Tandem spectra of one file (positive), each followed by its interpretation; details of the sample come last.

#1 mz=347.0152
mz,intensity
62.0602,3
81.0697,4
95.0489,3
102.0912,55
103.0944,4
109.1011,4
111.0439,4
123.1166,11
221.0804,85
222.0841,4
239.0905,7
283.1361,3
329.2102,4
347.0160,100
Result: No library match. No formula scored well. By mass alone: 123.1166 C9H15+, 102.0912 C5H12NO+. Eluted at 1.1 min.

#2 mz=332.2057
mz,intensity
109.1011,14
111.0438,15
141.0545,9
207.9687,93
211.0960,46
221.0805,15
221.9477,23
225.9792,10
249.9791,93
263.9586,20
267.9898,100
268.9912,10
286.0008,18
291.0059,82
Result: The ion is C16H30NO6+. This scan alone may not settle the call. Much of the strong signal is not assigned to this ion. Eluted at 1.1 min.

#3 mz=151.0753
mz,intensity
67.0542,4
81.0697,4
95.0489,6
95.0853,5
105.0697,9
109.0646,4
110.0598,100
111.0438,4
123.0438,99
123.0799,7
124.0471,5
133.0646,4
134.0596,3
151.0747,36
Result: The ion is C9H11O2+. Eluted at 1.1 min.

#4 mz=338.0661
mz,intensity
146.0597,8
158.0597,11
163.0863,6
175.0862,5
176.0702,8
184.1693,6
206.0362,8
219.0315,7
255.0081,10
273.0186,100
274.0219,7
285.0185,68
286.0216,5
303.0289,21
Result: Likely formula C12H14Cl2N2O4 ([M+NH4]+, ion C12H18Cl2N3O4+). Likely class: Benzene and substituted derivatives. Estimated probability 0.86. Eluted at 1.1 min.
Peak formulas, by exact mass: 146.0597 C9H8NO+; 158.0597 C10H8NO+; 163.0863 C9H11N2O+; 175.0862 C10H11N2O+; 176.0702 C10H10NO2+; 206.0362 C11H9ClNO+; 219.0315 C11H8ClN2O+; 255.0081 C11H9Cl2N2O+ loss of CH9NO3; 273.0186 C11H11Cl2N2O2+ loss of CH7NO2; 285.0185 C12H11Cl2N2O2+ loss of 2 H2O + NH3; 303.0289 C12H13Cl2N2O3+ loss of H2O + NH3
Chance of each structure for C12H14Cl2N2O4 [M+NH4]+: NC(=O)c1ccc(C(O)C(CO)NC(=O)C(Cl)Cl)cc1: 18%; O=CNc1ccc(C(O)C(CO)NC(=O)C(Cl)Cl)cc1 (in silico): 12%; something else: 70%

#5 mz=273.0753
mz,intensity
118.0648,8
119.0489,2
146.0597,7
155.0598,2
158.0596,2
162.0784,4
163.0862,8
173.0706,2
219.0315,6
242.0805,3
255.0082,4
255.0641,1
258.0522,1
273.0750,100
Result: Probably not a sample metabolite as such: calcium adduct ion, CaC9H17N2O5+. Estimated probability 0.50. Eluted at 1.1 min.

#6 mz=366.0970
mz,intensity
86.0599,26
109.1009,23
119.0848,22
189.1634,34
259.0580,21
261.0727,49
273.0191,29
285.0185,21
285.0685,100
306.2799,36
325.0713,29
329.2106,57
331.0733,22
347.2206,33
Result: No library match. No formula scored well. By mass alone: 119.0848 C9H11+, 109.1009 C8H13+, 86.0599 C4H8NO+. Eluted at 1.2 min.

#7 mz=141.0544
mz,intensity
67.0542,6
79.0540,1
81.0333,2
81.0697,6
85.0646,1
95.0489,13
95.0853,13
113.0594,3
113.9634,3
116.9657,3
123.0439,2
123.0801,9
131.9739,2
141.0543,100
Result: Likely formula C7H8O3 ([M+H]+, ion C7H9O3+). Estimated probability 0.91. Eluted at 1.2 min.
Peak formulas, by exact mass: 67.0542 C5H7+ loss of C2H2O3; 79.0540 C6H7+ loss of CH2O3; 81.0333 C5H5O+ loss of C2H4O2; 85.0646 C5H9O+ loss of C2O2; 95.0489 C6H7O+ loss of CH2O2; 113.0594 C6H9O2+ loss of CO; 123.0439 C7H7O2+ loss of H2O; 141.0543 C7H9O3+ precursor
Chance of each structure for C7H8O3 [M+H]+: Ethyl maltol, CCc1occc(=O)c1O: 7%; 2-Methoxyhydroquinone, COc1cc(O)ccc1O: 4%; 2-methoxyresorcinol, COc1c(O)cccc1O: 4%; 4-methoxybenzene-1,3-diol, COc1ccc(O)cc1O: 3%; something else: 82%

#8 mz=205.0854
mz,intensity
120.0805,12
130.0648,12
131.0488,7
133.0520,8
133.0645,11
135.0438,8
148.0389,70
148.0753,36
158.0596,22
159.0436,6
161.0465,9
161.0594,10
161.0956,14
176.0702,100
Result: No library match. No formula scored well. Mass differences fit CO2 to 161.0956. By mass alone: 130.0648 C9H8N+. Eluted at 1.2 min.

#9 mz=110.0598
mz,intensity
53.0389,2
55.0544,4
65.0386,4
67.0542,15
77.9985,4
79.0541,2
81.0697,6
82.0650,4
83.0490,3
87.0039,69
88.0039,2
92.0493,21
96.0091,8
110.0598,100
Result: Likely formula C6H7NO ([M+H]+, ion C6H8NO+). Eluted at 1.2 min.

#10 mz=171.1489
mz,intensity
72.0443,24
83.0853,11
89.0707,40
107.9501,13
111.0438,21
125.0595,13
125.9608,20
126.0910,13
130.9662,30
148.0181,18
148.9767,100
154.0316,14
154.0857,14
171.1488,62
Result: Tentative composition C9H19N2O+. Much of the strong signal is not assigned to this ion. Eluted at 1.2 min.

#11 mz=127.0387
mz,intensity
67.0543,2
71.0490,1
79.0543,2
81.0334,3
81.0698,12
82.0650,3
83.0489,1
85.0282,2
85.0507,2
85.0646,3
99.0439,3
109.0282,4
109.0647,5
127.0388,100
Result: The ion is C6H7O3+. Eluted at 1.3 min.

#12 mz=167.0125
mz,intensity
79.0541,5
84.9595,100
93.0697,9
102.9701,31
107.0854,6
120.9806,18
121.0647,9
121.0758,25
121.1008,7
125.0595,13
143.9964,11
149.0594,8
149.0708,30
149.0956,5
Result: Probably not a sample metabolite as such: calcium adduct ion, CaC5H7N2O2+. This scan alone may not settle the call. Estimated probability 0.82. Eluted at 1.3 min.

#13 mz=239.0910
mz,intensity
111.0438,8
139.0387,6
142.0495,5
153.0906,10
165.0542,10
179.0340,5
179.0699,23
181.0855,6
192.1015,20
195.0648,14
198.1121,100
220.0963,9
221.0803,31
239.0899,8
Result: Likely formula C12H14O5 ([M+H]+, ion C12H15O5+). Eluted at 1.4 min.

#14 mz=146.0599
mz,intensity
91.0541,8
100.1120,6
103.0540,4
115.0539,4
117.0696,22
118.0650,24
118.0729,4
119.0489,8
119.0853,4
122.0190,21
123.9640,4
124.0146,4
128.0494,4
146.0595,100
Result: Tentative composition C9H8NO+. Eluted at 1.4 min.

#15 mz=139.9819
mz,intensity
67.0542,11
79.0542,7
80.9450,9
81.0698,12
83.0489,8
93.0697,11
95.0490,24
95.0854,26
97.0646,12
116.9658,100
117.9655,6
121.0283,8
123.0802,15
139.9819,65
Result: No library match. No formula scored well. Eluted at 1.4 min.

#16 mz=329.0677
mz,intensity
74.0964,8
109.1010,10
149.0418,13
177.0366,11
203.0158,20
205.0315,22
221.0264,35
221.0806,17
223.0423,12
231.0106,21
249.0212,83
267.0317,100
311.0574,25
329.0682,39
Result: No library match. Candidate ion formulas, none certain: C14H17O7S+, score 0.85. Assuming C14H17O7S+: fragment formulas: 311.0574 C14H15O6S+, 267.0317 C12H11O5S+, 249.0212 C12H9O4S+, 231.0106 C12H7O3S+, 223.0423 C11H11O3S+, 221.0806 C12H13O4+, 221.0264 C11H9O3S+, 205.0315 C11H9O2S+, 203.0158 C11H7O2S+, 177.0366 C10H9OS+, 149.0418 C9H9S+, 109.1010 C8H13+. Mass differences fit H2O to 311.0574. Eluted at 1.4 min.

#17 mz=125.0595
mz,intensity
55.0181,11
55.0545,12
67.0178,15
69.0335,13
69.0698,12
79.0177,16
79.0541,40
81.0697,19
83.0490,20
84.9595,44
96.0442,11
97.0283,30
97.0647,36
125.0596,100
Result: Likely formula C7H8O2 ([M+H]+, ion C7H9O2+). Estimated probability 0.77. Eluted at 1.4 min.
Peak formulas, by exact mass: 55.0181 C3H3O+ loss of C4H6O; 55.0545 C4H7+ loss of C3H2O2; 67.0178 C4H3O+ loss of C3H6O; 69.0335 C4H5O+ loss of C3H4O; 69.0698 C5H9+ loss of C2O2; 79.0177 C5H3O+ loss of C2H6O; 79.0541 C6H7+ loss of CH2O2; 81.0697 C6H9+ loss of CO2; 83.0490 C5H7O+ loss of C2H2O; 97.0283 C5H5O2+ loss of C2H4; 97.0647 C6H9O+ loss of CO; 125.0596 C7H9O2+ precursor
Chance of each structure for C7H8O2 [M+H]+: Methylhydroquinone, Cc1cc(O)ccc1O: 5%; Gastrodigenin, OCc1ccc(O)cc1: 4%; 3-hydroxybenzyl alcohol, OCc1cccc(O)c1: 4%; something else: 87%

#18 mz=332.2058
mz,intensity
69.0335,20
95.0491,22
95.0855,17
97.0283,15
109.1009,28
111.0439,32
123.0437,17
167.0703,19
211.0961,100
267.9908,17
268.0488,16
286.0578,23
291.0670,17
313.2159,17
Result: Likely formula C16H26O6 ([M+NH4]+, ion C16H30NO6+). This scan alone may not settle the call. Estimated probability 0.79. Eluted at 1.5 min.
Peak formulas, by exact mass: 69.0335 C4H5O+; 95.0491 C6H7O+; 95.0855 C7H11+; 97.0283 C5H5O2+; 109.1009 C8H13+; 111.0439 C6H7O2+; 123.0437 C7H7O2+; 167.0703 C9H11O3+

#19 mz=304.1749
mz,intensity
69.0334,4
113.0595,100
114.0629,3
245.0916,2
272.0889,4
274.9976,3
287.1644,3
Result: Likely formula C14H22O6 ([M+NH4]+, ion C14H26NO6+). Likely class: Carboxylic acids and derivatives. Estimated probability 0.90. Eluted at 1.6 min.
Peak formulas, by exact mass: 113.0595 C6H9O2+
Chance of each structure for C14H22O6 [M+NH4]+: C=C(C)C(=O)OCCOCCOCCOC(=O)C(=C)C: 61%; something else: 39%

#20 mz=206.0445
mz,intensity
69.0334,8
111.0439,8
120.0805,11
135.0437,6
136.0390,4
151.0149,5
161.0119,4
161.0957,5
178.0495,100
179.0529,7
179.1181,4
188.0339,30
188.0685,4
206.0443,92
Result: Likely formula C10H7NO4 ([M+H]+, ion C10H8NO4+). Estimated probability 0.85. Eluted at 1.6 min.
Peak formulas, by exact mass: 69.0334 C4H5O+; 135.0437 C8H7O2+ loss of C2HNO2; 136.0390 C7H6NO2+ loss of C3H2O2; 178.0495 C9H8NO3+ loss of CO; 188.0339 C10H6NO3+ loss of H2O; 206.0443 C10H8NO4+ precursor
Chance of each structure for C10H7NO4 [M+H]+: xanthurenic acid, O=C(O)c1cc(O)c2cccc(O)c2n1: 10%; something else: 90%

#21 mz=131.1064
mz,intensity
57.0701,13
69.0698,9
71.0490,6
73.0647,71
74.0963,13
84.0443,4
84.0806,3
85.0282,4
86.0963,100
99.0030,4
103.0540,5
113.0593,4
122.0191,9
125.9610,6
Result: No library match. No formula scored well. By mass alone: 86.0963 C5H12N+, 74.0963 C4H12N+, 73.0647 C4H9O+, 71.0490 C4H7O+, 69.0698 C5H9+, 57.0701 C4H9+. Eluted at 1.6 min.

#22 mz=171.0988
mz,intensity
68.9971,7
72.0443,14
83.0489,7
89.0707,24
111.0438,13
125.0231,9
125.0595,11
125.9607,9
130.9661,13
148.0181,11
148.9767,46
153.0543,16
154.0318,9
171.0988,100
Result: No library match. No formula scored well. By mass alone: 125.0595 C7H9O2+, 111.0438 C6H7O2+. Eluted at 1.6 min.

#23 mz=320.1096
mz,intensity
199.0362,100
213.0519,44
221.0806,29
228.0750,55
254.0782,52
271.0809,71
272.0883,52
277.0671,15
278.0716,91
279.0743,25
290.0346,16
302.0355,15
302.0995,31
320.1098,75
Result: Likely formula C14H19NO6 ([M+Na]+, ion C14H19NNaO6+). Estimated probability 0.74. Eluted at 1.6 min.
Peak formulas, by exact mass: 199.0362 C10H8NaO3+; 213.0519 C11H10NaO3+; 221.0806 C12H13O4+ loss of C2H6NNaO2; 228.0750 C12H13NaO3+•; 272.0883 C13H15NNaO4+ loss of CH4O2; 277.0671 C12H14NaO6+ loss of C2H5N; 302.0995 C14H17NNaO5+ loss of H2O; 320.1098 C14H19NNaO6+ precursor

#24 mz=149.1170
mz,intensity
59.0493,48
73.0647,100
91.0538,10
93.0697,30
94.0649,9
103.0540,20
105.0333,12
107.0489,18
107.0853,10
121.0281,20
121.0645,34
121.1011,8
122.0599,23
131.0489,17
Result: Likely formula C7H16O3 ([M+H]+, ion C7H17O3+). Eluted at 1.6 min.

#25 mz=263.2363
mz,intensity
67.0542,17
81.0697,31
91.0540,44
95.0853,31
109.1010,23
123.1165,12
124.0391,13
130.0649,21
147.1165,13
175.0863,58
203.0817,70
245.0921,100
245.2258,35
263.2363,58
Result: The ion is C18H31O+. Eluted at 1.6 min.

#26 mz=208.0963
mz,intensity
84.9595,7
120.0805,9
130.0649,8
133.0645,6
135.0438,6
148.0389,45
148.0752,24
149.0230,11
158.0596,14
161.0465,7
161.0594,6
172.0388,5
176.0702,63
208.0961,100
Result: Likely formula C11H13NO3 ([M+H]+, ion C11H14NO3+). Estimated probability 0.81. Eluted at 1.7 min.
Peak formulas, by exact mass: 120.0805 C8H10N+ loss of C3H4O3; 130.0649 C9H8N+ loss of C2H6O3; 133.0645 C9H9O+ loss of C2H5NO2; 135.0438 C8H7O2+ loss of C3H7NO; 148.0389 C8H6NO2+ loss of C3H8O; 148.0752 C9H10NO+ loss of C2H4O2; 149.0230 C8H5O3+ loss of C3H9N; 158.0596 C10H8NO+ loss of CH6O2; 161.0465 C9H7NO2+•; 161.0594 C10H9O2+ loss of CH5NO; 176.0702 C10H10NO2+ loss of CH4O; 208.0961 C11H14NO3+ precursor

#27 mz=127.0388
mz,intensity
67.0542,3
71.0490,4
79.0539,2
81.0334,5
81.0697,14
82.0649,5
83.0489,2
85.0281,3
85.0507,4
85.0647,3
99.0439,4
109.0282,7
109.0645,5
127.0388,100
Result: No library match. No formula scored well. Mass differences fit H2O to 109.0282, CO to 99.0439, C2H2O to 85.0281, CH2O2 to 81.0334. By mass alone: 109.0282 C6H5O2+, 99.0439 C5H7O2+, 85.0281 C4H5O2+, 83.0489 C5H7O+, 81.0334 C5H5O+, 79.0539 C6H7+, 71.0490 C4H7O+, 67.0542 C5H7+. Eluted at 1.7 min.

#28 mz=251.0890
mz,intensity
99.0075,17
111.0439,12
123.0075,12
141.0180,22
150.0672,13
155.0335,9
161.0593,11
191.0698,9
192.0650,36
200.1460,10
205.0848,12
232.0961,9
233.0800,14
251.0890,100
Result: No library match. No formula scored well. Mass differences fit CH2O2 to 205.0848. By mass alone: 155.0335 C7H7O4+, 141.0180 C6H5O4+, 111.0439 C6H7O2+, 99.0075 C4H3O3+. Eluted at 1.7 min.

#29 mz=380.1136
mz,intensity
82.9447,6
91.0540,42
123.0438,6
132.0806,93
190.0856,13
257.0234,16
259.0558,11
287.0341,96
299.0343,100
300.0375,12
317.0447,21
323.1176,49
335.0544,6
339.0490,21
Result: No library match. No formula scored well. By mass alone: 132.0806 C9H10N+, 123.0438 C7H7O2+, 91.0540 C7H7+. Eluted at 1.7 min.

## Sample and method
Organism or sample type: Alternaria
Instrument: Q Exactive
Preparation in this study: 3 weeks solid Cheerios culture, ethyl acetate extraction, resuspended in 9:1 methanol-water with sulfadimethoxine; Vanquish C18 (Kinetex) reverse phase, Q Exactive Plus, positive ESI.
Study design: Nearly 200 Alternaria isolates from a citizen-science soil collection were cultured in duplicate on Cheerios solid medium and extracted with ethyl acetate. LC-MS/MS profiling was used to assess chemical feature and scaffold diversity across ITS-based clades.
Extract: ethyl acetate
Method: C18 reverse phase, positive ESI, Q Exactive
Material: fungal culture extract
Time: 3 weeks
Project: Chemical and Genetic Fungal Diversity
